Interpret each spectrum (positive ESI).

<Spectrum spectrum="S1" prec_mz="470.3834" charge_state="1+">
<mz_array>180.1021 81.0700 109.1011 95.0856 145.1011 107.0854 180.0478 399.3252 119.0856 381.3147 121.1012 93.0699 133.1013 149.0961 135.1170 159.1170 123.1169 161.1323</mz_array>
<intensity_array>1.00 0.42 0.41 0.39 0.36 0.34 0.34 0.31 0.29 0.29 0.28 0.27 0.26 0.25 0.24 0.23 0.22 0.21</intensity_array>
<ann>"C10H14NO2+" "C6H9+" "C8H13+" "C7H11+" "C11H13+" "C8H11+" "" "C27H43O2+ (loss of H9NO3)" "C9H11+" "C27H41O+ (loss of H11NO4)" "C9H13+" "C7H9+" "C10H13+" "C10H13O+" "C10H15+" "C12H15+" "C9H15+" "C12H17+"</ann>
</Spectrum>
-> Composition C27H52NO5+; not identified further. Likely class: Steroids and steroid derivatives. A better scan would help confirm this. Confidence 0.92. RT = 244 s

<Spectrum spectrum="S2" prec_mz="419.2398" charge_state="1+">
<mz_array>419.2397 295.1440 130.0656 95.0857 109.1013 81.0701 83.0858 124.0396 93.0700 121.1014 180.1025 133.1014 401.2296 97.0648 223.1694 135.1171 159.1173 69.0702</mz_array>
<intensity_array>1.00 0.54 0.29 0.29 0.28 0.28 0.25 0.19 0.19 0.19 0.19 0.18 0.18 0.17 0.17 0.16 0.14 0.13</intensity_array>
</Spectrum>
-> Mass differences fit H2O to 401.2296. By mass alone: 159.1173 C12H15+, 135.1171 C10H15+, 133.1014 C10H13+, 130.0656 C9H8N+, 124.0396 C6H6NO2+, 121.1014 C9H13+, 109.1013 C8H13+, 97.0648 C6H9O+, 95.0857 C7H11+, 93.0700 C7H9+, 83.0858 C6H11+, 81.0701 C6H9+, 69.0702 C5H9+. Formula candidates: C19H35N2O8+, score 0.10. RT = 233 s

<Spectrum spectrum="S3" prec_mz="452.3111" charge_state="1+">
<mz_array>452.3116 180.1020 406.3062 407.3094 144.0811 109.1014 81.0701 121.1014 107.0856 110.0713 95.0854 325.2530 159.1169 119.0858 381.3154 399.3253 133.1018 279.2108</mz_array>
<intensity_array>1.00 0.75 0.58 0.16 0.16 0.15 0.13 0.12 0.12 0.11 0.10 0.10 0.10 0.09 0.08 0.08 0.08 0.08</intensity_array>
<ann>"precursor" "C10H14NO2+" "C23H40N3O3+ (loss of CH2O2)" "" "C10H10N+" "C8H13+" "C6H9+" "C9H13+" "C8H11+" "C5H8N3+" "C7H11+" "C23H33O+ (loss of CH9N3O4)" "C12H15+" "C9H11+" "" "" "C10H13+" "C21H27+ (loss of C3H15N3O5)"</ann>
</Spectrum>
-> Ion C24H42N3O5+, likely [M+H]+ of C24H41N3O5; structure open. A better scan would help confirm this. Confidence 0.74. RT = 231 s.
Chance of each structure for C24H41N3O5 [M+H]+: O=C(O)CCCCCCCCCCCCCCCCC(=O)NC(Cc1cnc[nH]1)C(=O)O (in silico), p=13%; not listed, p=87%

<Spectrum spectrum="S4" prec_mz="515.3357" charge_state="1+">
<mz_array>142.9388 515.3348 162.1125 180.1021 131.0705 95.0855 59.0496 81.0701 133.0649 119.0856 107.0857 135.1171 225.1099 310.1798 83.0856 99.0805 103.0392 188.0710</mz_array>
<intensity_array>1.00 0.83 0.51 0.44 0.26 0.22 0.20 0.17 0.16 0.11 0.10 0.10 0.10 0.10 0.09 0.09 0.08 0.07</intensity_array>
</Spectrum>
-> By mass alone: 162.1125 C7H16NO3+, 135.1171 C10H15+, 131.0705 C6H11O3+, 119.0856 C9H11+, 107.0857 C8H11+, 103.0392 C4H7O3+, 99.0805 C6H11O+, 95.0855 C7H11+, 83.0856 C6H11+, 81.0701 C6H9+, 59.0496 C3H7O+. RT = 238 s

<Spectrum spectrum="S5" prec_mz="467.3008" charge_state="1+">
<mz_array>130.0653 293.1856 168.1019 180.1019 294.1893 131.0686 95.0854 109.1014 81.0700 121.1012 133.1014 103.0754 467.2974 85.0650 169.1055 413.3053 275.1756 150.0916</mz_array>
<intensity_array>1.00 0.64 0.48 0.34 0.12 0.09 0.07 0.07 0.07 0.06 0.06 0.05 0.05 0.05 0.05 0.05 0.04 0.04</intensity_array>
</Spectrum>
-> By mass alone: 133.1014 C10H13+, 130.0653 C9H8N+, 121.1012 C9H13+, 109.1014 C8H13+, 103.0754 C5H11O2+, 95.0854 C7H11+, 81.0700 C6H9+. Formula candidates: C27H39N4O3+, score 0.16. RT = 256 s

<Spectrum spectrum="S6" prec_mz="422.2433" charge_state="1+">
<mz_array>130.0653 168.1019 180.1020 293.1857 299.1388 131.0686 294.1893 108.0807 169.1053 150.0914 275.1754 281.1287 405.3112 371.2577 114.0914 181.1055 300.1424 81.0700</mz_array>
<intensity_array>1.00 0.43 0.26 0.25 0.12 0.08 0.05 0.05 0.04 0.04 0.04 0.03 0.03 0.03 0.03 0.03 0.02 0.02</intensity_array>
<ann>"C9H8N+" "C9H14NO2+" "C10H14NO2+" "C16H25N2O3+ (loss of C9H7N)" "C17H19N2O3+ (loss of C8H13N)" "" "" "C7H10N+" "" "" "" "" "" "" "" "" "" ""</ann>
</Spectrum>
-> Ion C25H32N3O3+, likely [M+H]+ of C25H31N3O3; structure open. Confidence 0.89. RT = 257 s

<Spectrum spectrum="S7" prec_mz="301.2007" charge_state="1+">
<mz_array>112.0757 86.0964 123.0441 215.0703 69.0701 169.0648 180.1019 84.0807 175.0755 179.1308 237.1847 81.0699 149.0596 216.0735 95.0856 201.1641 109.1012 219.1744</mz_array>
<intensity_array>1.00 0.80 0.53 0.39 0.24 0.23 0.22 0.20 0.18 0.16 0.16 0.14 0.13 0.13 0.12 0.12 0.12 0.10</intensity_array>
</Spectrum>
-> Mass differences fit CH2O2 + H2O to 237.1847. By mass alone: 112.0757 C6H10NO+, 109.1012 C8H13+, 95.0856 C7H11+, 86.0964 C5H12N+, 84.0807 C5H10N+, 81.0699 C6H9+, 69.0701 C5H9+. RT = 245 s

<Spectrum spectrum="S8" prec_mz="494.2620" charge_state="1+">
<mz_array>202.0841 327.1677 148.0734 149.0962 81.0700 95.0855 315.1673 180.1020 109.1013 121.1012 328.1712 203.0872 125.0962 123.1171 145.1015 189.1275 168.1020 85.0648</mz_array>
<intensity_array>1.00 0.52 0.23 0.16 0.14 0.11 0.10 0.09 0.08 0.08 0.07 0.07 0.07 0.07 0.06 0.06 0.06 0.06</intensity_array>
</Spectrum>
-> By mass alone: 149.0962 C10H13O+, 145.1015 C11H13+, 125.0962 C8H13O+, 123.1171 C9H15+, 121.1012 C9H13+, 109.1013 C8H13+, 95.0855 C7H11+, 85.0648 C5H9O+, 81.0700 C6H9+. Formula candidates: C26H37N3NaO5+, score 0.09. RT = 240 s

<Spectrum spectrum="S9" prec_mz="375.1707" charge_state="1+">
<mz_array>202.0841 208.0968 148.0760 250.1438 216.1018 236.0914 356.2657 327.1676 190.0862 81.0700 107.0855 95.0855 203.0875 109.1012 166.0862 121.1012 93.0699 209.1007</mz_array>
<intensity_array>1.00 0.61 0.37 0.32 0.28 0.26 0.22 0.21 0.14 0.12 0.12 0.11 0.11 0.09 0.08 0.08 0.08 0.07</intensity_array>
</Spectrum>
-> Mass differences fit CH4S to 327.1676. By mass alone: 121.1012 C9H13+, 109.1012 C8H13+, 107.0855 C8H11+, 95.0855 C7H11+, 93.0699 C7H9+, 81.0700 C6H9+. RT = 230 s

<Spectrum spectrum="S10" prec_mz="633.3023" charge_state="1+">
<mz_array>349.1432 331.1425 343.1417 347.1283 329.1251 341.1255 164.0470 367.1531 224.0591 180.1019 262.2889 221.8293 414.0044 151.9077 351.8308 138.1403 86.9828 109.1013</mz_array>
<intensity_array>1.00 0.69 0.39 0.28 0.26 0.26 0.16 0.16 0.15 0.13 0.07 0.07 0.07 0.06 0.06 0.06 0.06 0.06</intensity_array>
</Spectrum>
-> By mass alone: 109.1013 C8H13+. Formula candidates: C27H50N2NaO11S+, score 0.16. RT = 268 s

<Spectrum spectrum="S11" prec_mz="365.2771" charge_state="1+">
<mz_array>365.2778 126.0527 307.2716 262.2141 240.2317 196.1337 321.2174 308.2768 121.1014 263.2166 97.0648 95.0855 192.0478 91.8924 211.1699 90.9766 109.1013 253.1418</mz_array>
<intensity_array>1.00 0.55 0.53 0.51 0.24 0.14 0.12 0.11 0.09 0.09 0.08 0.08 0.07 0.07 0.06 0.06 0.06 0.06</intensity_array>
<ann>"precursor" "C4H9NNaO2+" "C17H36N2NaO+ (loss of C2H2O2)" "C15H29NNaO+ (loss of C4H9NO2)" "C15H30NO+ (loss of C4H8NNaO2)" "C11H18NO2+ (loss of C8H20NNaO)" "" "" "C9H13+" "" "C6H9O+" "C7H11+" "" "" "C13H23O2+ (loss of C6H15N2NaO)" "" "C8H13+" ""</ann>
</Spectrum>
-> [M+Na]+ of C19H38N2O3; probably Lauramidopropyl betaine, CCCCCCCCCCCC(=O)NCCC[N+](C)(C)CC(=O)[O-] or a near isomer. Likely class: Carboxylic acids and derivatives. Confidence 0.86. RT = 255 s.
Chance of each structure for C19H38N2O3 [M+Na]+: Lauramidopropyl betaine, CCCCCCCCCCCC(=O)NCCC[N+](C)(C)CC(=O)[O-], p=86%; not listed, p=14%

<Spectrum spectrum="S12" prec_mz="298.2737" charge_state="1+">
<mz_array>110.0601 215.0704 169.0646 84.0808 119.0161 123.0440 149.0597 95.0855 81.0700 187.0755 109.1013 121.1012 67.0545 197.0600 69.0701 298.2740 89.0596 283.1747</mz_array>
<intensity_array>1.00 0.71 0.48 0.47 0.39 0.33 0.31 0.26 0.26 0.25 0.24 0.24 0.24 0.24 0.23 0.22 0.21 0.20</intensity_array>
<ann>"C6H8NO+ (loss of C12H28O)" "" "" "C5H10N+" "" "" "" "C7H11+" "C6H9+" "" "C8H13+ (loss of C10H23NO2)" "C9H13+ (loss of C9H23NO2)" "C5H7+" "" "C5H9+" "precursor" "" ""</ann>
</Spectrum>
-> Tentative composition C18H36NO2+. Confidence 0.72. RT = 253 s

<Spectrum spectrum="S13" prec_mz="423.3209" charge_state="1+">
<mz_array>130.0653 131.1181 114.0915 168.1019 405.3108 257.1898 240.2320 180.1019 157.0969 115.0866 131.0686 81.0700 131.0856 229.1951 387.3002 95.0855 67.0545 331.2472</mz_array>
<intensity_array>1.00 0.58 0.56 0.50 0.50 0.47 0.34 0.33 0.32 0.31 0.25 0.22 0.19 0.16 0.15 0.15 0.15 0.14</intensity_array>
<ann>"C9H8N+" "C6H15N2O+" "C6H12NO+" "C9H14NO2+" "C24H41N2O3+ (loss of H2O)" "" "C15H30NO+ (loss of C9H13NO3)" "C10H14NO2+" "C7H13N2O2+" "C5H11N2O+" "" "C6H9+" "C10H11+" "C17H25+ (loss of C7H18N2O4)" "C24H39N2O2+ (loss of 2 H2O)" "C7H11+" "C5H7+" ""</ann>
</Spectrum>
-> Ion C24H43N2O4+, likely [M+H]+ of C24H42N2O4; structure open. A better scan would help confirm this. Confidence 0.79. RT = 254 s

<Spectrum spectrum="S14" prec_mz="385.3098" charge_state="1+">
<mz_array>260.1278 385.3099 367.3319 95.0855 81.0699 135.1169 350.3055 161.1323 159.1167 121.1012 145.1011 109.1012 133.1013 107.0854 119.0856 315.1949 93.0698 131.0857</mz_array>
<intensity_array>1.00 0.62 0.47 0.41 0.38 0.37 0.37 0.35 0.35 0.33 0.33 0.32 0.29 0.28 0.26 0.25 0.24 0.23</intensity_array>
<ann>"" "precursor" "" "C7H11+" "C6H9+" "C10H15+" "" "C12H17+" "C12H15+" "C9H13+" "C11H13+" "C8H13+" "C10H13+" "C8H11+" "C9H11+" "" "C7H9+" "C10H11+"</ann>
</Spectrum>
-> Composition C26H41O2+; not identified further. Likely class: Steroids and steroid derivatives. Confidence 1.00. RT = 251 s

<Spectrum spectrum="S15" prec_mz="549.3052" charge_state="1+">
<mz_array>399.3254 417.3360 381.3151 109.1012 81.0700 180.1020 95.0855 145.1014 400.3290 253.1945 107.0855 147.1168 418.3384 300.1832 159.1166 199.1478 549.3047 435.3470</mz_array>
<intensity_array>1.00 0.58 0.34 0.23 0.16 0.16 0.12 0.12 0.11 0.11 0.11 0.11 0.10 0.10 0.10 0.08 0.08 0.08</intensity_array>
<ann>"C27H43O2+ (loss of C3H2O7)" "C27H45O3+ (loss of C3O6)" "C27H41O+ (loss of C3H4O8)" "C8H13+" "C6H9+" "" "C7H11+" "C11H13+" "" "C19H25+" "C8H11+" "C11H15+" "" "" "C12H15+" "C15H19+" "precursor" ""</ann>
</Spectrum>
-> Tentative composition C30H45O9+. Confidence 0.77. RT = 246 s.
Chance of each structure for C30H48O11 [M+H-2H2O]+: Cholic acid glucuronide, CC(CCC(=O)O)C1CCC2C3C(O)CC4CC(OC5OC(C(=O)O)C(O)C(O)C5O)CCC4(C)C3CC(O)C12C, p=21%; not listed, p=79%

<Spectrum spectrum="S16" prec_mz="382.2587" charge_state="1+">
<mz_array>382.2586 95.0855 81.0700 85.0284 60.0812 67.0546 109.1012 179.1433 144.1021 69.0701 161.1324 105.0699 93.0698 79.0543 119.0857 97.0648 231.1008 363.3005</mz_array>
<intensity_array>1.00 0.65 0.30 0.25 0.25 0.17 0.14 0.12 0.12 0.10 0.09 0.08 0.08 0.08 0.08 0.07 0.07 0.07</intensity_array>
<ann>"precursor" "C7H11+" "C6H9+" "C4H5O2+" "C3H10N+" "C5H7+" "C8H13+" "C12H19O+" "C7H14NO2+" "C5H9+" "C12H17+" "C8H9+" "C7H9+" "C6H7+" "C9H11+" "C6H9O+" "" ""</ann>
</Spectrum>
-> Ion C21H36NO5+, likely [M+H]+ of C21H35NO5; structure open. Likely class: Fatty Acyls. Confidence 0.75. RT = 252 s

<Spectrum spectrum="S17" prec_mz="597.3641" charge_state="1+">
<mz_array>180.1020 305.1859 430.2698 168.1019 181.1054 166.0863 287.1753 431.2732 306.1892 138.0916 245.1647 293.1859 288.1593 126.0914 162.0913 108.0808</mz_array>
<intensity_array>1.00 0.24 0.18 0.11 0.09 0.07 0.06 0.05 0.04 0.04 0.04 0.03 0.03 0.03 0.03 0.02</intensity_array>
<ann>"C10H14NO2+" "C17H25N2O3+" "C24H36N3O4+ (loss of C9H13NO2)" "C9H14NO2+" "" "C9H12NO2+" "C17H23N2O2+" "" "" "" "" "" "" "" "" ""</ann>
</Spectrum>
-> [M+H]+ of C33H48N4O6; best candidate, uncertain: Stercobilinogen, CCC1C(=O)NC(Cc2[nH]c(Cc3[nH]c(CC4NC(=O)C(C)C4CC)c(C)c3CCC(=O)O)c(CCC(=O)O)c2C)C1C. Likely class: Tetrapyrroles and derivatives. Confidence 0.60. RT = 239 s.
Chance of each structure for C33H48N4O6 [M+H]+: Stercobilinogen, CCC1C(=O)NC(Cc2[nH]c(Cc3[nH]c(CC4NC(=O)C(C)C4CC)c(C)c3CCC(=O)O)c(CCC(=O)O)c2C)C1C, p=60%; not listed, p=40%

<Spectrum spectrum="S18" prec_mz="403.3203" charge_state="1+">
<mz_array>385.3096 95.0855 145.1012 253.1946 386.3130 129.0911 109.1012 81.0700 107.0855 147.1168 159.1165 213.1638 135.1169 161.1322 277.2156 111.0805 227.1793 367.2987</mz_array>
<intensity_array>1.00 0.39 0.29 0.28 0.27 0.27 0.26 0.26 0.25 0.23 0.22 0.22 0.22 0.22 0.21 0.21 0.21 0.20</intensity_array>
<ann>"C26H41O2+ (loss of H2O)" "C7H11+" "C11H13+" "" "" "C7H13O2+" "C8H13+" "C6H9+" "C8H11+" "C11H15+" "C12H15+" "C16H21+ (loss of C10H22O3)" "C10H15+" "C12H17+" "C18H29O2+ (loss of C8H14O)" "C7H11O+" "C17H23+ (loss of C9H20O3)" "C26H39O+ (loss of 2 H2O)"</ann>
</Spectrum>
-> [M+H-2H2O]+ of C26H46O5; probably CC(CCC(O)CCO)C1CCC2C3C(O)CC4CC(O)CCC4(C)C3CC(O)C12C or a near isomer. Likely class: Steroids and steroid derivatives. Confidence 0.82. RT = 251 s.
Chance of each structure for C26H46O5 [M+H-2H2O]+: CC(O)C(O)CCC(C)C1CCC2C3C(O)CC4CC(O)CCC4(C)C3CC(O)C12C, p=19%; CC(CCC(O)CCO)C1CCC2C3C(O)CC4CC(O)CCC4(C)C3CC(O)C12C, p=13%; not listed, p=68%

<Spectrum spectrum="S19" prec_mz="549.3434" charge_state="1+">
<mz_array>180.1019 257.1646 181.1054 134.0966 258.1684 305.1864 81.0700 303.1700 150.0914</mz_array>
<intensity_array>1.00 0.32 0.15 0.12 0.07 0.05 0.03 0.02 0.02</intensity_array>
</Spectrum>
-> By mass alone: 134.0966 C9H12N+. Formula candidates: C32H45N4O4+, score 0.23. RT = 259 s

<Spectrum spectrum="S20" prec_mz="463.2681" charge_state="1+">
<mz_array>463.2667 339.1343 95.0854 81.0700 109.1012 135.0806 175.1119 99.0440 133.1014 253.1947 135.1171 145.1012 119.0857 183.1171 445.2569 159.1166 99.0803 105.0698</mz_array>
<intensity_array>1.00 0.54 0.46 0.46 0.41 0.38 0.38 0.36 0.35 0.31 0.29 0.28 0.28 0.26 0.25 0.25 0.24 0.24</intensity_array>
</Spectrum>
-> Mass differences fit H2O to 445.2569. By mass alone: 159.1166 C12H15+, 145.1012 C11H13+, 135.1171 C10H15+, 135.0806 C9H11O+, 133.1014 C10H13+, 119.0857 C9H11+, 109.1012 C8H13+, 105.0698 C8H9+, 99.0803 C6H11O+, 99.0440 C5H7O2+, 95.0854 C7H11+, 81.0700 C6H9+. RT = 249 s

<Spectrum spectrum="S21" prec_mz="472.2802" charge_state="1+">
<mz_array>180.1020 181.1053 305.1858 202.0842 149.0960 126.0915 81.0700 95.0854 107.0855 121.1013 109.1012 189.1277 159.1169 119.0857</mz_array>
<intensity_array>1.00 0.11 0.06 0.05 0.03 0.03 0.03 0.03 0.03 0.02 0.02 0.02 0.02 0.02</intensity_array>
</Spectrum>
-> Formula candidates: C26H38N3O5+, score 0.52. The first would be C26H37N3O5 as [M+H]+. Assuming C26H38N3O5+: main product ions: 305.1858 C17H25N2O3+, 180.1020 C10H14NO2+. RT = 240 s

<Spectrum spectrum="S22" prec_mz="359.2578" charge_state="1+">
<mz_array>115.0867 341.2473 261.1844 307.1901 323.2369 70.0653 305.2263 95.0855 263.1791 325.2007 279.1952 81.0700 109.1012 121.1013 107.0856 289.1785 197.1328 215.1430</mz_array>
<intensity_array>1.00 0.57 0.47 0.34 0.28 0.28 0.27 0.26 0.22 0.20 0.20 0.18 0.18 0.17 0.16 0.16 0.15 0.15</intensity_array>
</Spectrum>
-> Mass differences fit H2O to 341.2473, 2 H2O to 323.2369, 3 H2O to 305.2263. By mass alone: 121.1013 C9H13+, 115.0867 C5H11N2O+, 109.1012 C8H13+, 107.0856 C8H11+, 95.0855 C7H11+, 81.0700 C6H9+, 70.0653 C4H8N+. RT = 248 s

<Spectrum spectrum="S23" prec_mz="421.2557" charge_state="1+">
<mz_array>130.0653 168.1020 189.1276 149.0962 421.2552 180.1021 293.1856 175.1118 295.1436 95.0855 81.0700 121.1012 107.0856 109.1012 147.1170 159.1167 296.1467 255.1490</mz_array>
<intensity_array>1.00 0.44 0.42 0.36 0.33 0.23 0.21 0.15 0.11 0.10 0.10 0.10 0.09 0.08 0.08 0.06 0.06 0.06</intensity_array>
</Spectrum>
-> Composition C22H38NaO6+; not identified further. This ion alone may not settle the call. Some main peaks are unassigned, so the spectrum may be mixed. RT = 262 s

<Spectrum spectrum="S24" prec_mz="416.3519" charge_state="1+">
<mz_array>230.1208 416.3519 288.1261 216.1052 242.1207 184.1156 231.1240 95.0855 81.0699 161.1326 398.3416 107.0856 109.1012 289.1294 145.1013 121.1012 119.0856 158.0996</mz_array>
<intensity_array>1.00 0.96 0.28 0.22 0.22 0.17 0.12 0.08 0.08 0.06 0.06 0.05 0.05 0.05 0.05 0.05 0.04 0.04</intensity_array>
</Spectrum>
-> Composition C27H46NO2+; not identified further. A better scan would help confirm this. Some main peaks are unassigned, so the spectrum may be mixed. RT = 245 s

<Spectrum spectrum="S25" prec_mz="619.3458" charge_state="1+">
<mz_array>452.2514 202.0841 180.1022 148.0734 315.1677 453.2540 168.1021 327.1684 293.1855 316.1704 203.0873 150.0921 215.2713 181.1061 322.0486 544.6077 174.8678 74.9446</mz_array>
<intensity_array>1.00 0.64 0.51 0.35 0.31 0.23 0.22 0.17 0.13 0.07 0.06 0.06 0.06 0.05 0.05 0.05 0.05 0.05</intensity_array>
<ann>"C24H35N3NaO4+ (loss of C9H13NO2)" "C10H13NNaO2+" "C10H14NO2+" "C7H11NNaO+" "C16H24N2NaO3+" "" "C9H14NO2+" "C17H24N2NaO3+" "C16H25N2O3+" "" "" "C9H12NO+" "" "" "" "" "" ""</ann>
</Spectrum>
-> [M+Na]+ of C33H48N4O6; best candidate, uncertain: Stercobilinogen, CCC1C(=O)NC(Cc2[nH]c(Cc3[nH]c(CC4NC(=O)C(C)C4CC)c(C)c3CCC(=O)O)c(CCC(=O)O)c2C)C1C. Likely class: Tetrapyrroles and derivatives. Confidence 0.70. RT = 239 s.
Chance of each structure for C33H48N4O6 [M+Na]+: Stercobilinogen, CCC1C(=O)NC(Cc2[nH]c(Cc3[nH]c(CC4NC(=O)C(C)C4CC)c(C)c3CCC(=O)O)c(CCC(=O)O)c2C)C1C, p=70%; not listed, p=30%

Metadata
Source: Homo sapiens
MS platform: Q Exactive
Preparation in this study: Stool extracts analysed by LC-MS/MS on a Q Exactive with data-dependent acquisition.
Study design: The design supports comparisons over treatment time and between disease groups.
Run details: time: week 4; material: feces; clinical group: Crohn's disease
Data set: Untargeted Metabolomics Samples UCSD
MassIVE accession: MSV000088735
